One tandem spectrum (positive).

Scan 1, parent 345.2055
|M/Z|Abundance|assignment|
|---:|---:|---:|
|81.0704|28|C6H9+|
|89.0603|76||
|107.0860|31|C8H11+|
|121.1017|36|C9H13+|
|123.0804|40|C8H11O+|
|133.0858|29||
|165.0907|41|C10H13O2+|
|193.1220|34|C12H17O2+|
|207.1014|100|C12H15O3+|
|233.1531|35|C15H21O2+|
|269.1538|46|C18H21O2+|
|285.1484|29|C18H21O3+|
|285.1841|58|C19H25O2+|
|287.1642|32|C18H23O3+|
|299.1999|48|C20H27O2+|
|309.1845|27|C21H25O2+|
|327.1952|76|C21H27O3+|
|345.2054|40|C21H29O4+ (precursor)|
Interpretation: Likely formula C21H28O4 ([M+H]+, ion C21H29O4+). Confidence 0.88. Retention 0.1 min.

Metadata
Species named by the depositors: Water
Method: in-house method, reversed-phase LC-HRMS
Material: drinking water passive sampler extract
Tags: Network
